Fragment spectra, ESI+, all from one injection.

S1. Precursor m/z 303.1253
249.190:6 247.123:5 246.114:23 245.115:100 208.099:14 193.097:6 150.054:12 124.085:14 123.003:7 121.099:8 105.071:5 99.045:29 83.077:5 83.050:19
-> Small ions: 105.071 C8H9+, 99.045 C5H7O2+. No formula scored well. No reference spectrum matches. Retention 615 s.

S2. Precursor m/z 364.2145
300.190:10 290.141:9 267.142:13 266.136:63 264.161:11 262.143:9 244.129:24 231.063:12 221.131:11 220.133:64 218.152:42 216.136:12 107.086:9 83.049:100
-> Neutral losses: C6H10O4 to 218.152. Candidate ion formulas, none certain: C20H30NO5+ 0.62. Under C20H30NO5+: fragment formulas: 290.141 C16H20NO4+, 266.136 C14H20NO4+, 264.161 C15H22NO3+, 262.143 C15H20NO3+, 221.131 C17H17+, 220.133 C13H18NO2+, 218.152 C14H20NO+, 107.086 C8H11+, 83.049 C5H7O+. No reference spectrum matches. Retention 630 s.

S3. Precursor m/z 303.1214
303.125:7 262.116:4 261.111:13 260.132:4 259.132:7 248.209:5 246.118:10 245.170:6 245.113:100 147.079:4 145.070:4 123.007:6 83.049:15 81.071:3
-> No formula scored well. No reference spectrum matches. Retention 639 s.

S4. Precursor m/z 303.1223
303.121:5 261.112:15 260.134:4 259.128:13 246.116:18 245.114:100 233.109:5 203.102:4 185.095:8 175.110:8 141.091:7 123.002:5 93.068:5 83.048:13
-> Neutral losses: CO2 to 259.128. No formula scored well. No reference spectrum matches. Retention 639 s.

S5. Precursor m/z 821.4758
393.225:32[C22H33O6+] 376.221:22 375.215:100[C22H31O5+] 347.220:16[C21H31O4+] 333.205:37[C20H29O4+] 316.201:12 315.194:55[C20H27O3+] 297.185:20[C20H25O2+] 287.201:14[C19H27O2+] 251.167:15 219.138:20[C14H19O2+] 203.139:16 193.159:24[C13H21O+] 175.148:34[C13H19+]
-> Tentative composition C44H69O14+. Retention 687 s.
Structure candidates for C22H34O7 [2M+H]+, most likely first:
0.30 Forskolin, C=CC1(C)CC(=O)C2(O)C(C)(O1)C(OC(C)=O)C(O)C1C(C)(C)CCC(O)C12C
0.12 Isoforskolin, C=CC1(C)CC(=O)C2(O)C(C)(O1)C(O)C(OC(C)=O)C1C(C)(C)CCC(O)C12C
0.07 C=CC1(C)CC(=O)C2(O)C3(C)C(O)CCC(C)(C)C3C(O)C(O)(C(C)=O)C2(C)O1
0.51 something else

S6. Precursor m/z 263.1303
147.080:32[C10H11O+] 146.071:8 135.080:15[C9H11O+] 133.066:30[C9H9O+] 129.070:14[C10H9+] 119.086:15[C9H11+] 117.068:9 107.085:16[C8H11+] 107.048:13[C7H7O+] 105.070:23[C8H9+] 95.047:8 95.013:56[C5H3O2+] 83.049:100[C5H7O+] 81.034:11[C5H5O+]
-> Ion C15H19O4+, likely [M+H]+ of C15H18O4; structure open. Retention 657 s.

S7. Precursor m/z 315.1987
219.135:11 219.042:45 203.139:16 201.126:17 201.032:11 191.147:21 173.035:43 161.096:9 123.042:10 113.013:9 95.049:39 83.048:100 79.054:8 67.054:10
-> Tentative composition C20H27O3+. Possibly formed in the source. Much of the strong signal is not assigned to this ion. Retention 686 s.

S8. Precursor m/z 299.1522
240.233:4 201.076:7[C9H13O5+] 183.065:19[C9H11O4+] 165.054:5[C9H9O3+] 141.055:14[C7H9O3+] 137.059:5[C8H9O2+] 123.045:4[C7H7O2+] 113.059:10[C6H9O2+] 97.065:7[C6H9O+] 95.049:5[C6H7O+] 85.064:8[C5H9O+] 84.052:5 83.049:100[C5H7O+] 83.013:3
-> Tentative composition C15H23O6+. Retention 656 s.

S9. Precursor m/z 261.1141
177.053:8[C10H9O3+] 161.059:6[C10H9O2+] 151.074:12[C9H11O2+] 133.064:9[C9H9O+] 123.045:8 117.071:5[C9H9+] 105.071:6[C8H9+] 97.026:6 95.084:10[C7H11+] 95.011:46[C5H3O2+] 91.053:5[C7H7+] 84.050:10 83.049:100[C5H7O+] 81.070:7[C6H9+]
-> Ion C15H17O4+, likely [M+H]+ of C15H16O4; structure open. Retention 625 s.
Structure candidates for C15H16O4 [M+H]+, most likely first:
0.40 1-(furan-3-yl)-4,8-dimethylnona-4,7-diene-1,3,6-trione, CC(C)=CC(=O)C=C(C)C(=O)CC(=O)c1ccoc1
0.18 CC(C)=CC(=O)CC1(C)OC(c2ccoc2)=CC1=O
0.42 something else

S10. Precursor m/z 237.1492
177.120:7 175.148:6[C13H19+] 175.112:8[C12H15O+] 161.124:10 159.113:7 134.103:6 133.095:9 123.074:7 119.089:13 107.083:12 105.068:13[C8H9+] 93.071:11 83.049:100[C5H7O+] 81.067:8
-> Tentative composition C14H21O3+. Retention 677 s.

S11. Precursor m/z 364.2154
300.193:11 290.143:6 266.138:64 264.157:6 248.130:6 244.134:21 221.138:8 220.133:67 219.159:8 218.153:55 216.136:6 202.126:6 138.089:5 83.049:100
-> Neutral losses: C6H10O4 to 218.153. Candidate ion formulas, none certain: C20H30NO5+ 0.50. Under C20H30NO5+: peaks explained: 300.193 C19H26NO2+, 266.138 C14H20NO4+, 264.157 C15H22NO3+, 248.130 C14H18NO3+, 244.134 C15H18NO2+, 220.133 C13H18NO2+, 218.153 C14H20NO+, 216.136 C14H18NO+, 83.049 C5H7O+. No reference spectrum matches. Retention 636 s.

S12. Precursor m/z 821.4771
393.227:39[C22H33O6+] 376.219:20 375.215:100[C22H31O5+] 357.202:16[C22H29O4+] 347.221:17[C21H31O4+] 333.207:55[C20H29O4+] 315.195:60[C20H27O3+] 297.176:16 287.204:12 251.168:14 219.135:17 203.145:14 193.158:29[C13H21O+] 175.148:40[C13H19+]
-> Tentative composition C44H69O14+. Retention 687 s.
Structure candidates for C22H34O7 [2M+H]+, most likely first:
0.30 Forskolin, C=CC1(C)CC(=O)C2(O)C(C)(O1)C(OC(C)=O)C(O)C1C(C)(C)CCC(O)C12C
0.12 Isoforskolin, C=CC1(C)CC(=O)C2(O)C(C)(O1)C(O)C(OC(C)=O)C1C(C)(C)CCC(O)C12C
0.07 C=CC1(C)CC(=O)C2(O)C3(C)C(O)CCC(C)(C)C3C(O)C(O)(C(C)=O)C2(C)O1
0.51 something else

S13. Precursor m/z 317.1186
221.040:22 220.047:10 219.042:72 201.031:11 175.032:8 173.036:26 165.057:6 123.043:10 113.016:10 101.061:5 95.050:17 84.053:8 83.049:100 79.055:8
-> Small ions: 101.061 C5H9O2+, 95.050 C6H7O+, 79.055 C6H7+. No formula scored well. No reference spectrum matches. Retention 672 s.

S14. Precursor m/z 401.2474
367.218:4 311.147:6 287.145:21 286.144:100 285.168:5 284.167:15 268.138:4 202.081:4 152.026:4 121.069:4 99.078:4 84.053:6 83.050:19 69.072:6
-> Small ions: 83.050 C5H7O+. Candidate ion formulas, none certain: C20H37N2O4S+ 0.20. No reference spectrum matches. Retention 665 s.

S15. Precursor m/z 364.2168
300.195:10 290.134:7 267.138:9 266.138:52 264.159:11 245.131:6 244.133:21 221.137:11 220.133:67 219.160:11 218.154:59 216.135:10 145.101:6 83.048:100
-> Neutral losses: C6H10O4 to 218.154. Candidate ion formulas, none certain: C20H30NO5+ 0.17. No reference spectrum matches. Retention 632 s.

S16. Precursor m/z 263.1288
243.102:11 173.060:10[C11H9O2+] 163.074:8[C10H11O2+] 147.080:22[C10H11O+] 145.064:8[C10H9O+] 137.094:14 135.081:9[C9H11O+] 133.065:20[C9H9O+] 125.058:12[C7H9O2+] 105.068:13[C8H9+] 95.012:30[C5H3O2+] 83.049:100[C5H7O+] 81.068:8 81.033:8[C5H5O+]
-> Ion C15H19O4+, likely [M+H]+ of C15H18O4; structure open. Retention 676 s.

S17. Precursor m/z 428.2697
333.205:29[C20H29O4+] 315.189:55 297.183:43[C20H25O2+] 269.199:42 237.148:31[C14H21O3+] 220.146:27 219.138:100[C14H19O2+] 201.127:47[C14H17O+] 191.141:54 175.148:80[C13H19+] 133.105:32 119.084:56[C9H11+] 95.050:52[C6H7O+] 83.048:72[C5H7O+]
-> Tentative composition C22H38NO7+. Class: Prenol lipids. Retention 684 s.

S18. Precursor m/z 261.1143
205.045:7 177.058:14 151.074:7[C9H11O2+] 137.060:4 137.021:5 123.077:5 119.012:4 105.068:4 95.085:19[C7H11+] 95.012:51[C5H3O2+] 85.029:5[C4H5O2+] 84.077:3 84.052:7 83.049:100[C5H7O+]
-> Ion C15H17O4+, likely [M+H]+ of C15H16O4; structure open. Retention 627 s.
Structure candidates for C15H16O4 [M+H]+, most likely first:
0.40 1-(furan-3-yl)-4,8-dimethylnona-4,7-diene-1,3,6-trione, CC(C)=CC(=O)C=C(C)C(=O)CC(=O)c1ccoc1
0.18 CC(C)=CC(=O)CC1(C)OC(c2ccoc2)=CC1=O
0.42 something else

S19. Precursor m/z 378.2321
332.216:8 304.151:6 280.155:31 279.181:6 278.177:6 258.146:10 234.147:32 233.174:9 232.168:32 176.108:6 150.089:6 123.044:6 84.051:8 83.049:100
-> Candidate ion formulas, none certain: C21H32NO5+ 0.11. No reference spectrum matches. Retention 694 s.

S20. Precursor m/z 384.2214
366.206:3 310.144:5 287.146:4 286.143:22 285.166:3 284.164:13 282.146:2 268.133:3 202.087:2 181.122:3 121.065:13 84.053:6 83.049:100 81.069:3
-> Candidate ion formulas, none certain: C23H30NO4+ 0.26. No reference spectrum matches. Retention 648 s.

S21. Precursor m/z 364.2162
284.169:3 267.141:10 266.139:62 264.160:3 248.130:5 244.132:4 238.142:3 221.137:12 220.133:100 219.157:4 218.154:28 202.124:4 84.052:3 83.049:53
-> Neutral losses: C6H10O4 to 218.154. Candidate ion formulas, none certain: C20H30NO5+ 0.21. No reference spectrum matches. Retention 662 s.

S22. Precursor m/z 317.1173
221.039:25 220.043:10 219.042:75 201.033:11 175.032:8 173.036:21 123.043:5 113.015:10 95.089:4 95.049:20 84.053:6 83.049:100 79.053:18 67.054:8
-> Candidate ion formulas, none certain: C13H21N2O5S+ 0.10. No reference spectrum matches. Retention 670 s.

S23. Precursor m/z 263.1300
167.070:7[C9H11O3+] 163.077:11 147.081:26[C10H11O+] 135.081:16[C9H11O+] 133.065:18[C9H9O+] 129.070:11[C10H9+] 119.083:16 117.068:10[C9H9+] 105.069:15[C8H9+] 95.013:22[C5H3O2+] 91.054:11[C7H7+] 83.049:100[C5H7O+] 81.033:12[C5H5O+] 79.055:9[C6H7+]
-> Ion C15H19O4+, likely [M+H]+ of C15H18O4; structure open. Retention 674 s.

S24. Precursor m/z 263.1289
151.076:9[C9H11O2+] 147.082:29[C10H11O+] 146.074:9 135.079:24[C9H11O+] 133.065:29[C9H9O+] 131.084:9 129.069:11[C10H9+] 119.086:11[C9H11+] 107.085:17[C8H11+] 105.070:20[C8H9+] 95.013:51[C5H3O2+] 91.053:12[C7H7+] 83.048:100[C5H7O+] 81.033:15[C5H5O+]
-> Ion C15H19O4+, likely [M+H]+ of C15H18O4; structure open. Retention 658 s.

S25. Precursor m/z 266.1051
167.067:23 151.074:30[C9H11O2+] 147.082:46 135.080:20[C9H11O+] 133.066:22[C9H9O+] 129.070:23[C10H9+] 125.059:28[C7H9O2+] 121.028:66[C7H5O2+] 119.086:36[C9H11+] 105.069:37[C8H9+] 95.012:56[C5H3O2+] 91.053:22[C7H7+] 83.049:100[C5H7O+] 81.032:24[C5H5O+]
-> Tentative composition C13H16NO5+. Retention 652 s.

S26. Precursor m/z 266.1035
167.071:17[C9H11O3+] 151.075:30[C9H11O2+] 148.082:13 147.079:56[C10H11O+] 135.082:13 133.063:37[C9H9O+] 129.070:20[C10H9+] 125.059:15[C7H9O2+] 121.030:33 119.085:26[C9H11+] 105.070:27[C8H9+] 95.012:40[C5H3O2+] 83.049:100[C5H7O+] 81.032:14[C5H5O+]
-> Tentative composition C13H16NO5+. Retention 653 s.

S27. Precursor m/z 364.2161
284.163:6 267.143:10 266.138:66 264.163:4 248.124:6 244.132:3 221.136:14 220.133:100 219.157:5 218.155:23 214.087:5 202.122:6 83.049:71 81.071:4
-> Neutral losses: C6H10O4 to 218.155. Candidate ion formulas, none certain: C20H30NO5+ 0.21. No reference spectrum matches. Retention 661 s.

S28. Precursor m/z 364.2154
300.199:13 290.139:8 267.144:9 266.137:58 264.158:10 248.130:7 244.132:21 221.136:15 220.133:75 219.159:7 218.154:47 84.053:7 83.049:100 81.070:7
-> Neutral losses: CH2O2 + H2O to 300.199, C6H10O4 to 218.154. Small ions: 81.070 C6H9+. No formula scored well. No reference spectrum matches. Retention 635 s.

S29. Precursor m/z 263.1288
181.097:8 151.074:9[C9H11O2+] 147.080:19[C10H11O+] 137.094:16 135.079:22[C9H11O+] 133.067:21 129.071:10 107.084:31[C8H11+] 105.069:27[C8H9+] 95.013:49[C5H3O2+] 91.055:9[C7H7+] 83.049:100[C5H7O+] 81.070:10[C6H9+] 81.034:12[C5H5O+]
-> Ion C15H19O4+, likely [M+H]+ of C15H18O4; structure open. Retention 659 s.

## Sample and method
Organisms in the study include: Myoporeae, Eremophila, Bontia daphnoides, Myoporum
Acquired on: micrOTOF-Q II
Preparation in this study: Leaf material extracted (weight normalised), 50% acetonitrile extract, LC-MS/MS on micrOTOF-Q II, used for feature-based molecular networking.
Material: leaf extract
Project: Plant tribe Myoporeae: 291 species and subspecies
